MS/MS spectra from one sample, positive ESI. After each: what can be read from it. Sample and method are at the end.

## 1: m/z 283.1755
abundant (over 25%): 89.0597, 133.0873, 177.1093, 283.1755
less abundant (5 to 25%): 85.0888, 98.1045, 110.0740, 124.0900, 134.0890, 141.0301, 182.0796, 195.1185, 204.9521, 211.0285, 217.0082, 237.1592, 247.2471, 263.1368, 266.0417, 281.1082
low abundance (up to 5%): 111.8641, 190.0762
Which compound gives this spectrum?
Tentatively Hexaethylene glycol, OCCOCCOCCOCCOCCOCCO (C12H26O7, [M+H]+). Class: Organooxygen compounds. RT = 0.7 min.
Possible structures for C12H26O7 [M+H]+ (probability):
- Hexaethylene glycol, OCCOCCOCCOCCOCCOCCO 0.56
- something else 0.44

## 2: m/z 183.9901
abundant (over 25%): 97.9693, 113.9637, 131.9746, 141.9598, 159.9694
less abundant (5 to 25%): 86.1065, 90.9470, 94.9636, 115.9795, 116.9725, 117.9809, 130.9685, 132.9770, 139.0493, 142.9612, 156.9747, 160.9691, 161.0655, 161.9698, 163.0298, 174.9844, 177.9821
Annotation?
Reads as inorganic or metal-containing ion. RT = 1.4 min

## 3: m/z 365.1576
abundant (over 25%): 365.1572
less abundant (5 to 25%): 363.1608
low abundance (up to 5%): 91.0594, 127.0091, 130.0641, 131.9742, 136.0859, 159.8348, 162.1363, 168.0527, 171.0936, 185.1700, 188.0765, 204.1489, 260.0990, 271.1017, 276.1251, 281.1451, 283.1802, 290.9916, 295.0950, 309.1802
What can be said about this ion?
No formula scored well. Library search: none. RT = 0.6 min

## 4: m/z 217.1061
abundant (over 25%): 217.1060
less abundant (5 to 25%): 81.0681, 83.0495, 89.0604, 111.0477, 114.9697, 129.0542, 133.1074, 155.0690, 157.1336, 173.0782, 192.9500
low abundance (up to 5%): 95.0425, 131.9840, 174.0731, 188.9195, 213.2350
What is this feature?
Ion formula probably C9H14N4NaO+. RT = 2.0 min

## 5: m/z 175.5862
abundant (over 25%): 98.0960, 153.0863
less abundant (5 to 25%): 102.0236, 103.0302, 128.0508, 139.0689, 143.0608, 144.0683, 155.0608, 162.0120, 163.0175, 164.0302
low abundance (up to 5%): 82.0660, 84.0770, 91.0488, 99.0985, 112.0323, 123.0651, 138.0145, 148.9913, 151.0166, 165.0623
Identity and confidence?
No formula scored well. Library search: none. RT = 2.3 min

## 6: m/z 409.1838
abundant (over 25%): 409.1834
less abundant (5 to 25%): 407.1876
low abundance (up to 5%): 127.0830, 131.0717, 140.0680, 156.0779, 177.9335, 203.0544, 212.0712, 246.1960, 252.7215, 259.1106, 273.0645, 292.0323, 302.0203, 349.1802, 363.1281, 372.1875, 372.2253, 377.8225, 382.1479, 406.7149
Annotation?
No formula scored well. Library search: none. RT = 0.6 min

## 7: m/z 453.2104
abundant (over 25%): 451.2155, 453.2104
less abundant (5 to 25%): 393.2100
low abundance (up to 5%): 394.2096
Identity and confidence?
Ion formula C18H38KO10+; adduct and structure open. This ion alone may not settle the call. RT = 2.3 min

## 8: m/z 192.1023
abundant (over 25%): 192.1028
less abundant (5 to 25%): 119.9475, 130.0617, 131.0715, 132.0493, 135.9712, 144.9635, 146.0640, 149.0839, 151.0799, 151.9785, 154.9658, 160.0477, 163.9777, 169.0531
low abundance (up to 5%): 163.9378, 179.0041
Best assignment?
Ion formula probably C11H14NO2+. RT = 1.2 min

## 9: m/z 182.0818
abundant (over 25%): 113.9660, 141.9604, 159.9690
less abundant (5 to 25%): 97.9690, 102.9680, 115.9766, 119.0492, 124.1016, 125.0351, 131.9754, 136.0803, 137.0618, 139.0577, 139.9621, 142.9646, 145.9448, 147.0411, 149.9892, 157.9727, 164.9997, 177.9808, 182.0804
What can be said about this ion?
Ion formula probably C9H12NO3+. Much of the strong signal is not assigned to this ion. RT = 1.0 min

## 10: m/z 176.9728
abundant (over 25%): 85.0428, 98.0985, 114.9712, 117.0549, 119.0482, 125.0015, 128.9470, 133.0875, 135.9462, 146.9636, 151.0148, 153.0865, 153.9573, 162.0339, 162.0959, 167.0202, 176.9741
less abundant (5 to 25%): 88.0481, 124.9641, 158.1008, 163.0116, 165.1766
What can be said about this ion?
Reads as inorganic or metal-containing ion. This scan alone may not settle the call. RT = 2.1 min

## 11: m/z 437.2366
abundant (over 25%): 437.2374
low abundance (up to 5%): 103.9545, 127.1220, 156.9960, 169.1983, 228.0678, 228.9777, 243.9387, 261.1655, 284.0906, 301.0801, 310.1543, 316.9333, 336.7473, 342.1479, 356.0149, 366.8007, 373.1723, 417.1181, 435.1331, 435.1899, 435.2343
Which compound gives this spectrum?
Ion formula probably C18H38NaO10+. This ion alone may not settle the call. RT = 1.9 min

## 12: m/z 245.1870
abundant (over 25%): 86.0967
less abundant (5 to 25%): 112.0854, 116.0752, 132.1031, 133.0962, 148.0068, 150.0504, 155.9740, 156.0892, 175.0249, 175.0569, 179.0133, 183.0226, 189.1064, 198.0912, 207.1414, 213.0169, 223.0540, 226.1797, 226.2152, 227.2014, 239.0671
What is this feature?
Fragments: 132.1031 C6H14NO2+, 86.0967 C5H12N+. C12H25N2O3+; most likely C12H24N2O3 as [M+H]+. No structure assigned. Class: Carboxylic acids and derivatives. RT = 1.1 min.
Possible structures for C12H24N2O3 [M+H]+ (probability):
- Leucylleucine, CC(C)CC(N)C(=O)NC(CC(C)C)C(=O)O 0.24
- H-Leu-Ile-OH, CCC(C)C(NC(=O)C(N)CC(C)C)C(=O)O 0.07
- H-Ile-Leu-OH, CCC(C)C(N)C(=O)NC(CC(C)C)C(=O)O 0.03
- something else 0.66

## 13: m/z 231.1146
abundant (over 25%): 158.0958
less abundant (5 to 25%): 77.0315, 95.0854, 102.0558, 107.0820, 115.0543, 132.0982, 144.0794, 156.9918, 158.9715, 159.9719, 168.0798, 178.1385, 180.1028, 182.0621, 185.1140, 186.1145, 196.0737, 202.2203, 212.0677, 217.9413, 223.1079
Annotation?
Ion formula probably C13H15N2O2+. This scan alone may not settle the call. RT = 1.9 min

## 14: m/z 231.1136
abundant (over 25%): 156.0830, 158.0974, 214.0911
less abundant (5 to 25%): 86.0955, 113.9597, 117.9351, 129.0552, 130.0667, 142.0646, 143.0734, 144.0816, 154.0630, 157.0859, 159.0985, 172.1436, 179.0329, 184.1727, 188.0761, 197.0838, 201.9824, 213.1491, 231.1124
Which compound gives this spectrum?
C13H15N2O2+; most likely C13H14N2O2 as [M+H]+. No structure assigned. RT = 1.4 min.
Possible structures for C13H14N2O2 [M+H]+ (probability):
- Tetrahydroharman-3-carboxylic acid, CC1NC(C(=O)O)Cc2c1[nH]c1ccccc21 0.45
- N-[2-(2-methyl-1H-indol-3-yl)ethyl]-2-oxoacetamide, Cc1[nH]c2ccccc2c1CCNC(=O)C=O 0.03
- something else 0.52

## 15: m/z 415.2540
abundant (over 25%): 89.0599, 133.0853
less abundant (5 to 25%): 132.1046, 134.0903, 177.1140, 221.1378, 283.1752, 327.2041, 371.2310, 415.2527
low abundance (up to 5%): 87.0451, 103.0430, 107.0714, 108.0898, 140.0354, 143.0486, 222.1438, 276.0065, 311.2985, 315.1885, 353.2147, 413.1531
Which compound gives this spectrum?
[M+H]+ of C18H38O10, probably Nonaethylene glycol, OCCOCCOCCOCCOCCOCCOCCOCCOCCO. Class: Organooxygen compounds. This scan alone may not settle the call. RT = 0.8 min.
Possible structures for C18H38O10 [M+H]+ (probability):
- Nonaethylene glycol, OCCOCCOCCOCCOCCOCCOCCOCCOCCO 0.89
- something else 0.11

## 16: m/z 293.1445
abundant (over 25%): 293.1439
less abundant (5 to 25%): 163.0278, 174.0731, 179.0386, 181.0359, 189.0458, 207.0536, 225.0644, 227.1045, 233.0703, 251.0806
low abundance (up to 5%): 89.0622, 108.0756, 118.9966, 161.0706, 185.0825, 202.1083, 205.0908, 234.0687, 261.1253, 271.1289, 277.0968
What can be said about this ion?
Likely calcium adduct ion: CaC10H27N3O2S+. RT = 2.5 min

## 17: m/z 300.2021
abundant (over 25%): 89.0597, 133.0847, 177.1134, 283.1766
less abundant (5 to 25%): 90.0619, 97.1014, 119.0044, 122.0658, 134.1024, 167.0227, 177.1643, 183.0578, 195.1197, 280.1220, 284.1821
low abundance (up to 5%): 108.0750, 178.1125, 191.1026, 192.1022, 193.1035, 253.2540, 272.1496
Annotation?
Mass differences fit NH3 to 283.1766. Tentatively Hexaethylene glycol, OCCOCCOCCOCCOCCOCCO (C12H26O7, [M+NH4]+). RT = 0.8 min.
Possible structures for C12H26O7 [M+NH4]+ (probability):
- Hexaethylene glycol, OCCOCCOCCOCCOCCOCCO 0.56
- something else 0.44

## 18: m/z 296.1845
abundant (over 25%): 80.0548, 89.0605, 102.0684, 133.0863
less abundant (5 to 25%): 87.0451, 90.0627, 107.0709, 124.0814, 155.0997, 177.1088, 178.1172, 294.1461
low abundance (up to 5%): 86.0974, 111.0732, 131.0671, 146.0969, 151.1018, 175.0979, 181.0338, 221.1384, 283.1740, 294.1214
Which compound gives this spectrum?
Ion formula probably C16H26NO4+. This spectrum alone may not be enough to confirm it. RT = 2.5 min

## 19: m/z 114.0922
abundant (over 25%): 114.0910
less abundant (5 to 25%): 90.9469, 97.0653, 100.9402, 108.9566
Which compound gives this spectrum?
Mass differences fit NH3 to 97.0653. Ion formula probably C6H12NO+. This scan alone may not settle the call. RT = 0.6 min

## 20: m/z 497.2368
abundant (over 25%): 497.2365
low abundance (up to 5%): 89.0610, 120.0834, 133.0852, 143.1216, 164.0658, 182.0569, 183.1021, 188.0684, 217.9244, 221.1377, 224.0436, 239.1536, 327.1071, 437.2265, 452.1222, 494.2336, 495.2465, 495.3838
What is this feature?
Ion formula probably C20H42KO11+. This ion alone may not settle the call. RT = 0.6 min

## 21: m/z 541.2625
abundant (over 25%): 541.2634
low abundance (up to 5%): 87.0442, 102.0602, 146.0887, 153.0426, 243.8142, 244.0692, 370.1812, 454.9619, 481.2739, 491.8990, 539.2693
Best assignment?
Ion formula probably C22H46KO12+. This ion alone may not settle the call. RT = 0.6 min

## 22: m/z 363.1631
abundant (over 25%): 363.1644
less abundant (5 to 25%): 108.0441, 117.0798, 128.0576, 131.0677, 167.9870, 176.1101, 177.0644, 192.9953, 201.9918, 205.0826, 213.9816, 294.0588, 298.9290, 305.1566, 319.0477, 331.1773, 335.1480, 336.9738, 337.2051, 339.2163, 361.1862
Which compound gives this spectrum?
No formula scored well. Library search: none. RT = 1.6 min

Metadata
Species: Homo sapiens
Instrument: maXis
Preparation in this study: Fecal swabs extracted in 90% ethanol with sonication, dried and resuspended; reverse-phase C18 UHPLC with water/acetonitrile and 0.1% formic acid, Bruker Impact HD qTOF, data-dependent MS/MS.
Extract: 90% ethanol
Material: feces (swab extract)
Dataset: AMG 500 09202016
